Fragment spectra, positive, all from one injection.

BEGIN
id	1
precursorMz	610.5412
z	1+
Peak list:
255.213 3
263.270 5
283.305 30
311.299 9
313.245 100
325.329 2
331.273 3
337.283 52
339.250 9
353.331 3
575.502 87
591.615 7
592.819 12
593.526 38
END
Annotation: Best ion formula, uncertain: C37H72NO5+. RT = 1343 s

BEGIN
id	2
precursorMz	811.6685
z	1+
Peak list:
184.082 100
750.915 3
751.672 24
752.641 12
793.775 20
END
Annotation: Best ion formula, uncertain: C47H92N2O6P+. A better scan would help confirm this. RT = 1348 s

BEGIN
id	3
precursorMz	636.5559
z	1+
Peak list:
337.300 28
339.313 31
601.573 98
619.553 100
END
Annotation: Likely inorganic or metal-containing ion. RT = 1348 s

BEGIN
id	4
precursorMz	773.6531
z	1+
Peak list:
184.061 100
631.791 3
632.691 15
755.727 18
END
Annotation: Best ion formula, uncertain: C44H90N2O6P+. A better scan would help confirm this. RT = 1349 s

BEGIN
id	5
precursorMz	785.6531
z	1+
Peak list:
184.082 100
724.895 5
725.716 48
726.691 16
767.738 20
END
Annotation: Best ion formula, uncertain: C45H90N2O6P+. RT = 1350 s

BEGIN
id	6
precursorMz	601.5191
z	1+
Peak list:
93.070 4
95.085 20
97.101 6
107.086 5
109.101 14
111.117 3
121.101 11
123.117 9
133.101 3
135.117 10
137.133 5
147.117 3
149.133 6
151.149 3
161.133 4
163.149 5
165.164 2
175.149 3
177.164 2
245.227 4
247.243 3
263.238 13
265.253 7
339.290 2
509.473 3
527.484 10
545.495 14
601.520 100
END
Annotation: Best ion formula, uncertain: C39H69O4+. RT = 1350 s.
Fragment ions: 601.520 = precursor; 545.495 = C36H65O3+ (loss of C3H4O); 527.484 = C36H63O2+ (loss of C3H6O2); 509.473 = C36H61O+ (loss of C3H8O3); 339.290 = C21H39O3+; 265.253 = C18H33O+; 263.238 = C18H31O+; 247.243 = C18H31+; 245.227 = C18H29+; 177.164 = C13H21+; 175.149 = C13H19+; 165.164 = C12H21+; 163.149 = C12H19+; 161.133 = C12H17+; 151.149 = C11H19+; 149.133 = C11H17+; 147.117 = C11H15+; 137.133 = C10H17+; 135.117 = C10H15+; 133.101 = C10H13+; 123.117 = C9H15+; 121.101 = C9H13+; 111.117 = C8H15+; 109.101 = C8H13+; 107.086 = C8H11+; 97.101 = C7H13+; 95.085 = C7H11+; 93.070 = C7H9+

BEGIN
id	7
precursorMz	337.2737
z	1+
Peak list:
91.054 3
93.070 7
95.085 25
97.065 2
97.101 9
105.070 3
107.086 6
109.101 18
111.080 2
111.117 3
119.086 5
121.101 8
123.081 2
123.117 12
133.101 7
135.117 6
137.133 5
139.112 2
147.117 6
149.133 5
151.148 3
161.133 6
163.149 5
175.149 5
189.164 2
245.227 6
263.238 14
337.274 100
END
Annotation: Tentatively the lipid MG 18:2 (C21H38O4, [M+H-H2O]+). RT = 1353 s.
Fragment ions: 337.274 = precursor; 263.238 = C18H31O+ (loss of C3H6O2); 245.227 = C18H29+ (loss of C3H8O3); 189.164 = C14H21+ (loss of C7H16O3); 175.149 = C13H19+ (loss of C8H18O3); 163.149 = C12H19+ (loss of C9H18O3); 161.133 = C12H17+ (loss of C9H20O3); 151.148 = C11H19+ (loss of C10H18O3); 149.133 = C11H17+ (loss of C10H20O3); 147.117 = C11H15+ (loss of C10H22O3); 139.112 = C9H15O+ (loss of C12H22O2); 137.133 = C10H17+; 135.117 = C10H15+; 133.101 = C10H13+; 123.117 = C9H15+; 123.081 = C8H11O+; 121.101 = C9H13+; 119.086 = C9H11+; 111.117 = C8H15+; 111.080 = C7H11O+; 109.101 = C8H13+; 107.086 = C8H11+; 105.070 = C8H9+; 97.101 = C7H13+; 97.065 = C6H9O+; 95.085 = C7H11+; 93.070 = C7H9+; 91.054 = C7H7+

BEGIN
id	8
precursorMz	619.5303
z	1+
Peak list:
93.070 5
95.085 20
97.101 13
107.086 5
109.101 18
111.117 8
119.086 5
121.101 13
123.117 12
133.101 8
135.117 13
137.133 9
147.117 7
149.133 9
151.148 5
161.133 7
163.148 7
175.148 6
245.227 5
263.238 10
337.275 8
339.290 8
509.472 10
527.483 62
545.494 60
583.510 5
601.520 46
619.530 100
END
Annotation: Ion C39H71O5+, likely [M+H]+ of C39H70O5; structure open. RT = 1353 s.
Fragment ions: 619.530 = precursor; 601.520 = C39H69O4+ (loss of H2O); 583.510 = C39H67O3+ (loss of 2 H2O); 545.494 = C36H65O3+ (loss of C3H6O2); 527.483 = C36H63O2+ (loss of C3H8O3); 509.472 = C36H61O+ (loss of C3H10O4); 339.290 = C21H39O3+; 337.275 = C21H37O3+; 263.238 = C18H31O+; 245.227 = C18H29+; 175.148 = C13H19+; 163.148 = C12H19+; 161.133 = C12H17+; 151.148 = C11H19+; 149.133 = C11H17+; 147.117 = C11H15+; 137.133 = C10H17+; 135.117 = C10H15+; 133.101 = C10H13+; 123.117 = C9H15+; 121.101 = C9H13+; 119.086 = C9H11+; 111.117 = C8H15+; 109.101 = C8H13+; 107.086 = C8H11+; 97.101 = C7H13+; 95.085 = C7H11+; 93.070 = C7H9+

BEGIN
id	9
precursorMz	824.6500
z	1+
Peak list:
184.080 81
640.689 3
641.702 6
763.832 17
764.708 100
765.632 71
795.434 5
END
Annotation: Best ion formula, uncertain: C48H91NO7P+. A better scan would help confirm this. RT = 1356 s

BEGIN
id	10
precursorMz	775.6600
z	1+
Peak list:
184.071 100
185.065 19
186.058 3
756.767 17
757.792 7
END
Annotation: Best ion formula, uncertain: C44H90N2O6P+. What was isolated is the M+2 isotope of that ion. RT = 1360 s

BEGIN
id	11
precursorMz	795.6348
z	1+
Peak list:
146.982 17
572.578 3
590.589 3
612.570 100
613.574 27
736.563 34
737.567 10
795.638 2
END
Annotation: Ion C44H89N2NaO6P+, likely [M+Na]+ of C44H89N2O6P; structure open. RT = 1360 s.
Fragment ions: 795.638 = precursor; 736.563 = C41H80NNaO6P+ (loss of C3H9N); 146.982 = C2H5NaO4P+

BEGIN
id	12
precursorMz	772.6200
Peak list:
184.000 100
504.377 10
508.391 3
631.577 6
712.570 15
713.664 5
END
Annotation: Probably PC O-36:2, C44H86NO7P, as [M+H]+. A better scan would help confirm this. RT = 1363 s.
Fragment ions: 631.577 = C38H80O4P+ (loss of C6H7NO3); 184.000 = C3H7NO6P+

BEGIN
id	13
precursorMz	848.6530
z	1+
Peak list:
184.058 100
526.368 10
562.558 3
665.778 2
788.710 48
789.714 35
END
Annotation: Composition C50H91NO7P+; not identified further. A better scan would help confirm this. RT = 1363 s

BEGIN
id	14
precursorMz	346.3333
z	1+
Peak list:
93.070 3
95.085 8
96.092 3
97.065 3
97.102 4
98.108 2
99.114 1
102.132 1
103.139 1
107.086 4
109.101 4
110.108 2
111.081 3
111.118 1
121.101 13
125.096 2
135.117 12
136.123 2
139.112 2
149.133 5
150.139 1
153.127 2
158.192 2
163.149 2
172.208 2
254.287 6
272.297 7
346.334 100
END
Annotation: Ranked ion formulas (unconfirmed): C20H44NO3+ (66% of fragment height). Small ions: 139.112 C9H15O+, 135.117 C10H15+, 121.101 C9H13+, 109.101 C8H13+, 107.086 C8H11+, 97.102 C7H13+, 95.085 C7H11+, 93.070 C7H9+. RT = 1363 s

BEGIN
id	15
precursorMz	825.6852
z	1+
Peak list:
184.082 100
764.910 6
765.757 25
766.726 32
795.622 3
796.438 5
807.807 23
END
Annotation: Best ion formula, uncertain: C48H94N2O6P+. A better scan would help confirm this. RT = 1368 s

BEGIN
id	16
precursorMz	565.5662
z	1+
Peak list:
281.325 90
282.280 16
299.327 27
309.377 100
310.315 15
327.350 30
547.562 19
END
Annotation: Composition C36H73N2O2+; not identified further. A better scan would help confirm this. Much of the strong signal is not assigned to this ion. RT = 1369 s

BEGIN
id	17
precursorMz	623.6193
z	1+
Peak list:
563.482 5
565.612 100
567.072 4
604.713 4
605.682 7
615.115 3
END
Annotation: Likely inorganic or metal-containing ion. A better scan would help confirm this. RT = 1370 s

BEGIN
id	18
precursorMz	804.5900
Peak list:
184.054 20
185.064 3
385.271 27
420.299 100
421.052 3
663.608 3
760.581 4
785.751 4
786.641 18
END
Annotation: Composition C47H83NO7P+; not identified further. A better scan would help confirm this. RT = 1371 s.
Fragment ions: 385.271 = C18H42O6P+

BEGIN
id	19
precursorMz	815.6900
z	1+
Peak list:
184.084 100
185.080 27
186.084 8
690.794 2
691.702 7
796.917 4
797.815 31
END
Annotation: Tentatively the lipid SM 42:2;O2 (C47H93N2O6P, [M+H]+). What was isolated is the M+2 isotope of that ion. RT = 1381 s

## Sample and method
Organism: Homo sapiens
MS platform: LTQ Velos ETD
Method: LC-MS/MS lipidomics, positive mode
Material: blood plasma
Study: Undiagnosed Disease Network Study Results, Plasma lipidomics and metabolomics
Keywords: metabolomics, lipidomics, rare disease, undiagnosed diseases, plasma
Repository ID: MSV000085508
